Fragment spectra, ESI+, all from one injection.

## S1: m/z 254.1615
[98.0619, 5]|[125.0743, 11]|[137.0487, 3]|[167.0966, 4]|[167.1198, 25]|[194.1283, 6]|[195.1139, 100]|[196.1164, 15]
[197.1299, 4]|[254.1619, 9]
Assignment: Tentatively Verpacamide A, NC(N)=NCCCC1NC(=O)C2CCCN2C1=O or a related isomer (C11H19N5O2, [M+H]+). A better scan would help confirm this. Observed at 0.5 min.
Assigned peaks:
  m/z 254.1619 C11H20N5O2+ precursor
  m/z 195.1139 C10H15N2O2+ (loss of CH5N3)
  m/z 194.1283 C10H16N3O+ (loss of CH4N2O)
Chance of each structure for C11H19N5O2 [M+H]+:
  Verpacamide A, NC(N)=NCCCC1NC(=O)C2CCCN2C1=O 57%
  something else 43%

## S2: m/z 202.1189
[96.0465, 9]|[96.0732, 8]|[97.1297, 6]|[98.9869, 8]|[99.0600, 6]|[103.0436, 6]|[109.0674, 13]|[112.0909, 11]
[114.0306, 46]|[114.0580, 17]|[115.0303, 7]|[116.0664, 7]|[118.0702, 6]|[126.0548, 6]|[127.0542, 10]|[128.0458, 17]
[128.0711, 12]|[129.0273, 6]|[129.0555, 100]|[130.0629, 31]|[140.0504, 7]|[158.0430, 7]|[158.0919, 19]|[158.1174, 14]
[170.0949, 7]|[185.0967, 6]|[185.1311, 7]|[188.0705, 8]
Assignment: Ranked ion formulas (unconfirmed): C8H16N3O3+ (50% of fragment height). The first would be C8H15N3O3 as [M+H]+. Assuming C8H16N3O3+: fragment formulas: 158.0919 C6H12N3O2+, 129.0555 C6H9O3+, 128.0711 C6H10NO2+, 128.0458 C4H6N3O2+, 126.0548 C6H8NO2+, 114.0306 C3H4N3O2+. Observed at 0.5 min.

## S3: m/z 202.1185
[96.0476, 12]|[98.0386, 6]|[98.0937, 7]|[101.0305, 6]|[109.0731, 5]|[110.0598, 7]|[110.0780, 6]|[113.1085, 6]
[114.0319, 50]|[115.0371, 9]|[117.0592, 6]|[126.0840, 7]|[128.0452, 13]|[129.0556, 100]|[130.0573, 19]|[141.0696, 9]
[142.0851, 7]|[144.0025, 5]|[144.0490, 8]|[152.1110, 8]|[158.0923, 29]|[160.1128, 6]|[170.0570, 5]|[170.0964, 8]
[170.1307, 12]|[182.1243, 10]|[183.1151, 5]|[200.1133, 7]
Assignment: Ranked ion formulas (unconfirmed): C8H16N3O3+ (50% of fragment height). Low-mass fragments fit 113.1085 C6H13N2+. Observed at 0.5 min.

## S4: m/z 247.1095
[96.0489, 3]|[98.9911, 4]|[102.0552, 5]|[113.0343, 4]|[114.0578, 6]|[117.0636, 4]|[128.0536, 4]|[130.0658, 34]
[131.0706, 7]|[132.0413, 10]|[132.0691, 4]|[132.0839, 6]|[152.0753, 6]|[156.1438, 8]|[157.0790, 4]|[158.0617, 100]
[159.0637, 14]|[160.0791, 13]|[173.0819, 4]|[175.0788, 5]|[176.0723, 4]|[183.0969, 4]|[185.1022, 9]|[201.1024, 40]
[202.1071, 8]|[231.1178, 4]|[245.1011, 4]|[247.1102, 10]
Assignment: Ion formula C13H15N2O3+; adduct and structure open. A better scan would help confirm this. Some main peaks are unassigned, so the spectrum may be mixed. Observed at 0.8 min.

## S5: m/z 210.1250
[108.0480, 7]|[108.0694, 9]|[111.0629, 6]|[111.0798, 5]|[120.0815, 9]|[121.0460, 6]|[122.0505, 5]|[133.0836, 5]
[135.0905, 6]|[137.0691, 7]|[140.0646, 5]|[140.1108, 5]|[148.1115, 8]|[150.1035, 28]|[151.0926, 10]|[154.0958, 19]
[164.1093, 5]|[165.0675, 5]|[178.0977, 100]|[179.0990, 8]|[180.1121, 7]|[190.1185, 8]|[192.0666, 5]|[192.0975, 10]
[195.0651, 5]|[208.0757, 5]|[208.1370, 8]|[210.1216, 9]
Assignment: C10H16N3O2+; most likely C10H15N3O2 as [M+H]+. No structure assigned. A better scan would help confirm this. Observed at 1.0 min.
Assigned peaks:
  m/z 210.1216 C10H16N3O2+ precursor
  m/z 180.1121 C9H14N3O+ (loss of CH2O)
  m/z 178.0977 C9H12N3O+ (loss of CH4O)
  m/z 154.0958 C7H12N3O+ (loss of C3H4O)
  m/z 135.0905 C8H11N2+ (loss of C2H5NO2)
  m/z 120.0815 C8H10N+ (loss of C2H6N2O2)
  m/z 111.0798 C7H11O+ (loss of C3H5N3O)

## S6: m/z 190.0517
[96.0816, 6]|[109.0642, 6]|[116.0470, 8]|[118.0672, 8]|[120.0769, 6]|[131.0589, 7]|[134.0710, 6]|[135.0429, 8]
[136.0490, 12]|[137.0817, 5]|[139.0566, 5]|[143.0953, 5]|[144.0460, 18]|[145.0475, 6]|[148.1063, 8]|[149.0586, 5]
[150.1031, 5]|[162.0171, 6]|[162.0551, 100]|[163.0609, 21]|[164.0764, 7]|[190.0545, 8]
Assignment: Ion formula C7H12NO3S+; adduct and structure open. A better scan would help confirm this. Observed at 1.1 min.

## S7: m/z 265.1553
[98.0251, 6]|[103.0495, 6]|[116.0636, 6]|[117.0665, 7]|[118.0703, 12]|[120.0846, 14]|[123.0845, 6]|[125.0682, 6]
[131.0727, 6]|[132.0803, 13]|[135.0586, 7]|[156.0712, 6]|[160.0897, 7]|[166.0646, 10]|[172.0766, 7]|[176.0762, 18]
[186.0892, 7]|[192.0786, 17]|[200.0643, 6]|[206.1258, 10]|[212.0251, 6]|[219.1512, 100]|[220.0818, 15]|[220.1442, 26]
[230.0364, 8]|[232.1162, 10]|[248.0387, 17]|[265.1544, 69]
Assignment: Best ion formula, uncertain: C14H21N2O3+. A better scan would help confirm this. Observed at 1.3 min.

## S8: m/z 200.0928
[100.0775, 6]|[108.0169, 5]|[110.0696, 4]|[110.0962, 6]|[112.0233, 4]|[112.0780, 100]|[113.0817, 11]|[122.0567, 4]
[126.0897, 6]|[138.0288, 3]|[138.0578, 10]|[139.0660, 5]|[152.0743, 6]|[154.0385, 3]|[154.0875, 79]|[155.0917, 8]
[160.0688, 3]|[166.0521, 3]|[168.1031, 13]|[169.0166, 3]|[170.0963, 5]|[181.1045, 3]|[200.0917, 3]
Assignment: Best ion formula, uncertain: C9H14NO4+. A better scan would help confirm this. Some main peaks are unassigned, so the spectrum may be mixed. Observed at 1.5 min.

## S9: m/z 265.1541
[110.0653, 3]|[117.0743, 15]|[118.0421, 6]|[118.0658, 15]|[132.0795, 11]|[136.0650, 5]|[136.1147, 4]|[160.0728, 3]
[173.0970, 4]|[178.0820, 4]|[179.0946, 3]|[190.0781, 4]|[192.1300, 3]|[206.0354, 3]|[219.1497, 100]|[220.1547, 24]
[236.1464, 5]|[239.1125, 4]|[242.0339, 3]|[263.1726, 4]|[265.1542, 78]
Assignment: C14H21N2O3+; most likely C14H20N2O3 as [M+H]+. No structure assigned. Observed at 1.8 min.
Assigned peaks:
  m/z 265.1542 C14H21N2O3+ precursor
  m/z 219.1497 C13H19N2O+ (loss of CH2O2)
  m/z 132.0795 C9H10N+
  m/z 118.0658 C8H8N+

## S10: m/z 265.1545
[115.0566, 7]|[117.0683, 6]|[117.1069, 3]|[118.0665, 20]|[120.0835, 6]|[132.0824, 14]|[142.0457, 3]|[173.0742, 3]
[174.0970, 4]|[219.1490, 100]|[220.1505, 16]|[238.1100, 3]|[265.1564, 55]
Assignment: C14H21N2O3+; most likely C14H20N2O3 as [M+H]+. No structure assigned. Observed at 1.8 min.
Assigned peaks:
  m/z 265.1564 C14H21N2O3+ precursor
  m/z 219.1490 C13H19N2O+ (loss of CH2O2)
  m/z 118.0665 C8H8N+
  m/z 117.0683 C9H9+

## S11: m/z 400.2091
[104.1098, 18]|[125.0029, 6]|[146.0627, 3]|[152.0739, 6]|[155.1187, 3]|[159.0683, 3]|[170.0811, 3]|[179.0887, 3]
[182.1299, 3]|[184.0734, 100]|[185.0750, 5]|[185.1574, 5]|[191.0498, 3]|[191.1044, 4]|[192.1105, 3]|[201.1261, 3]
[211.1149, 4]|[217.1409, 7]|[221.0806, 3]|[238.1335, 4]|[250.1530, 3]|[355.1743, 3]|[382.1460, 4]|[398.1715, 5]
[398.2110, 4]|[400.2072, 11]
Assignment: A weak lead: LPC 8:0;O, C16H34NO8P, [M+H]+. A better scan would help confirm this. Observed at 2.5 min.
Assigned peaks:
  m/z 400.2072 C16H35NO8P+ precursor
  m/z 184.0734 C5H15NO4P+

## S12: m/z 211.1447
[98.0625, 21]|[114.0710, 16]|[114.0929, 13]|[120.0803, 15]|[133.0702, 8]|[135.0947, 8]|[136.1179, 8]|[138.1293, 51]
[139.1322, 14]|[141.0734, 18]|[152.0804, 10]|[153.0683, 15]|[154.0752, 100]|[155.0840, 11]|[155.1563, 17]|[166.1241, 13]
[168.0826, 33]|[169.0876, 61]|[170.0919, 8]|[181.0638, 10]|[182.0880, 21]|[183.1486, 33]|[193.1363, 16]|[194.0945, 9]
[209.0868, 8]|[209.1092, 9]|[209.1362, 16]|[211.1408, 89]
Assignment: Best ion formula, uncertain: C11H19N2O2+. Observed at 2.7 min.

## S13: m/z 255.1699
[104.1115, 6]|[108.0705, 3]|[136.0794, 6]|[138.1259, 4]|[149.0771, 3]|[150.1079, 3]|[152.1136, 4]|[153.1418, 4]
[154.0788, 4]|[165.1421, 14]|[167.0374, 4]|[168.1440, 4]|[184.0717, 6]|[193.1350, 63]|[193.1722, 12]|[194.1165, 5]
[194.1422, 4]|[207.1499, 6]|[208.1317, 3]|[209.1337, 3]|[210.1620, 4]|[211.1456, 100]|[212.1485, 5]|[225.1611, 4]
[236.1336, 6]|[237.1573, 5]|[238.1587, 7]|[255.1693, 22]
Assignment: Ranked ion formulas (unconfirmed): C13H23N2O3+ (50% of fragment height). The first would be C13H22N2O3 as [M+H]+. Assuming C13H23N2O3+: assigned ions: 237.1573 C13H21N2O2+, 211.1456 C11H19N2O2+, 207.1499 C12H19N2O+, 194.1165 C11H16NO2+, 193.1350 C11H17N2O+. Observed at 2.8 min.

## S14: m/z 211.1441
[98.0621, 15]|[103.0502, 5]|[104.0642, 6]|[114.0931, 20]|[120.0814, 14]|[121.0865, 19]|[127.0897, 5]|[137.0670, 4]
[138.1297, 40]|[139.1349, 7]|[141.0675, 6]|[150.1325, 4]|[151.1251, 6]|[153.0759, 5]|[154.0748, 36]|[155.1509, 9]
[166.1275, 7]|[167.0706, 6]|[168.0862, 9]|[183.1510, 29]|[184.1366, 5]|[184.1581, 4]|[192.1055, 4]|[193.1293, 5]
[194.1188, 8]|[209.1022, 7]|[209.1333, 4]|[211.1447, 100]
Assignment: Ion formula C11H19N2O2+; adduct and structure open. Observed at 2.9 min.

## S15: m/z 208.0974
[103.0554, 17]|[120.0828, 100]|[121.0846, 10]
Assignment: Ion formula C11H14NO3+; adduct and structure open. A better scan would help confirm this. Some main peaks are unassigned, so the spectrum may be mixed. Observed at 2.9 min.

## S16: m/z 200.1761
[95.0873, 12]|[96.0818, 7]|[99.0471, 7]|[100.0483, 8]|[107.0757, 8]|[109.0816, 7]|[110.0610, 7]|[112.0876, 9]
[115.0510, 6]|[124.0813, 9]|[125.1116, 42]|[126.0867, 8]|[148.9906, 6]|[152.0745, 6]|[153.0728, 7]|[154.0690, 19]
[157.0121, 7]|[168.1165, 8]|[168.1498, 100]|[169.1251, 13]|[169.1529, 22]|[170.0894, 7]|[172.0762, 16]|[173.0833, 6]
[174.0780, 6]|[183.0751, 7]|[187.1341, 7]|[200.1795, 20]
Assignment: Precursor loses CH4O to 168.1498. Low-mass fragments fit 96.0818 C6H10N+. Observed at 3.0 min.

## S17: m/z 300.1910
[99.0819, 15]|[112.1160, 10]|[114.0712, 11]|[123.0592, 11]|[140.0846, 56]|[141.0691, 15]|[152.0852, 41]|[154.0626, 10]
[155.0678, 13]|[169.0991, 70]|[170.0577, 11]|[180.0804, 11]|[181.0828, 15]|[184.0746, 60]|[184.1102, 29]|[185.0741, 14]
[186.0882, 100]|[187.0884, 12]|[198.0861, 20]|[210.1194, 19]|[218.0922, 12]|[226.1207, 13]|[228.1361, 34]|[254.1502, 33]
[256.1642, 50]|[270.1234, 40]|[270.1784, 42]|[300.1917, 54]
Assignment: Precursor loses C2H6O to 254.1502. Observed at 3.3 min.

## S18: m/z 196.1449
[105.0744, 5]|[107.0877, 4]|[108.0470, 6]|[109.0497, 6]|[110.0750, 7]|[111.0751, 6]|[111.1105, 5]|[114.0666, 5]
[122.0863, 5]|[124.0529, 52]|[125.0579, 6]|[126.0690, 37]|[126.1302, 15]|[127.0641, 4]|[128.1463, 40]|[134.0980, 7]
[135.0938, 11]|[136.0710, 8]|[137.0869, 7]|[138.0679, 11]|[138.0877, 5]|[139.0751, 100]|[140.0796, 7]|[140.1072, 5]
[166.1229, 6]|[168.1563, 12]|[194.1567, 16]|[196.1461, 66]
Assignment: Ion formula C10H18N3O+; adduct and structure open. A better scan would help confirm this. Some main peaks are unassigned, so the spectrum may be mixed. Observed at 3.3 min.

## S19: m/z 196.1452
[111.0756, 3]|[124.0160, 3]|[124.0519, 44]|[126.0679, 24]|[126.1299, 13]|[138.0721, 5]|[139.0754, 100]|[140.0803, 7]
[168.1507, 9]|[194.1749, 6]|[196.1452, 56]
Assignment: Best ion formula, uncertain: C10H18N3O+. A better scan would help confirm this. Observed at 3.4 min.

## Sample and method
Source given for the study: animalia
MS platform: maXis
Preparation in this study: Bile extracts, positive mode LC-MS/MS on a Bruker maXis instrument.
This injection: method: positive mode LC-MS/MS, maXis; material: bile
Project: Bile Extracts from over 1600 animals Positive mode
